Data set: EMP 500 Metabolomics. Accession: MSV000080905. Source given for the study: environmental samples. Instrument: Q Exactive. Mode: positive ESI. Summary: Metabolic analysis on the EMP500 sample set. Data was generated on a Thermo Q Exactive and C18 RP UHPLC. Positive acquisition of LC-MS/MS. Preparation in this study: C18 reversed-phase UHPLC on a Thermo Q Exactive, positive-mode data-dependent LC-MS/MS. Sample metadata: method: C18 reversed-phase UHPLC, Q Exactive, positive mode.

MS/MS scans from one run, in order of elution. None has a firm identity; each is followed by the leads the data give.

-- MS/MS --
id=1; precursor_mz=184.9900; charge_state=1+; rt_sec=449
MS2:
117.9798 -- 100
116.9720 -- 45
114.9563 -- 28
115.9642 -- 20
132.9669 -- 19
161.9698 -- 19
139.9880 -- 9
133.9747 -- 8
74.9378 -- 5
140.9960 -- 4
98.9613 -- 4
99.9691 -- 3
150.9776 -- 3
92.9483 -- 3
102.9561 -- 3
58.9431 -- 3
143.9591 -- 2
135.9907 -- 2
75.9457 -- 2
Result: Likely inorganic or metal-containing ion. (p = 0.80)

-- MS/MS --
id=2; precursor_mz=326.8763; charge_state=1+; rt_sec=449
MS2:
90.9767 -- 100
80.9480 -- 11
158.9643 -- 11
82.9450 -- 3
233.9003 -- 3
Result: Reads as salt cluster ion (C2H6O6Cl2Na4K+). (p = 0.97)

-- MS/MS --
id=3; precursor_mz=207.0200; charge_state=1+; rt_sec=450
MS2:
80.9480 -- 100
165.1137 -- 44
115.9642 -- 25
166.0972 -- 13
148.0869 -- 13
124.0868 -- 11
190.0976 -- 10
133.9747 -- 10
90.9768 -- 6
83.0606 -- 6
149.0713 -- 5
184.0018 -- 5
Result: Formula: undetermined. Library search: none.

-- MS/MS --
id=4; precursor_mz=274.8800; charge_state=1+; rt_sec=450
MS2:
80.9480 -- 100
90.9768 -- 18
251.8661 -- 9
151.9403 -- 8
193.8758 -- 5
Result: Likely inorganic or metal-containing ion. This scan alone may not settle the call. (p = 0.78)

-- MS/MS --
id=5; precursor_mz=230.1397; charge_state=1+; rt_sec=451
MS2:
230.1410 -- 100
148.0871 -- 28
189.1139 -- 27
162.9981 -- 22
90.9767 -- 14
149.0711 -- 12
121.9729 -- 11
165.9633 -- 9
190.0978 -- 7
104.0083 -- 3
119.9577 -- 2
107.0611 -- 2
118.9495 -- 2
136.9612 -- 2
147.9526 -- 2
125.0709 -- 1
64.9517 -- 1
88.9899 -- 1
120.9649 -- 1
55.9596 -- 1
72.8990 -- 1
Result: Ion formula probably C12H16N5+. This scan alone may not settle the call.

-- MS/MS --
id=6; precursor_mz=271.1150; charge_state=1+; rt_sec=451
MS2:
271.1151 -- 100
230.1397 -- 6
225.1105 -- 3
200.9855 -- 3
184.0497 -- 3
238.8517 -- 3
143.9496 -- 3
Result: Likely inorganic or metal-containing ion. This scan alone may not settle the call. (p = 0.78)

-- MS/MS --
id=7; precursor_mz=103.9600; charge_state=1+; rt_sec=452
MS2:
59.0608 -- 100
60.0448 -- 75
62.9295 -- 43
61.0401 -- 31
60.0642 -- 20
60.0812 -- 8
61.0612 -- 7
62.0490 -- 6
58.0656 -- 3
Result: Formula: undetermined. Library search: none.

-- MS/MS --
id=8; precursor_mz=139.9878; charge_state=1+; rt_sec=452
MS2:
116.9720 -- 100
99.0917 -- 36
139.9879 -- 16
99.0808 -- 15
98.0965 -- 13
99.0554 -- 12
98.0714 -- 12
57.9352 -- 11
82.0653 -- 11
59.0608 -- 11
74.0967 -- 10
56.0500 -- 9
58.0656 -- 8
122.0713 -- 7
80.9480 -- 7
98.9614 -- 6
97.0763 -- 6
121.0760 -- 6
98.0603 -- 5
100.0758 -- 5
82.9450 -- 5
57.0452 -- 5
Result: Formula: undetermined. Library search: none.
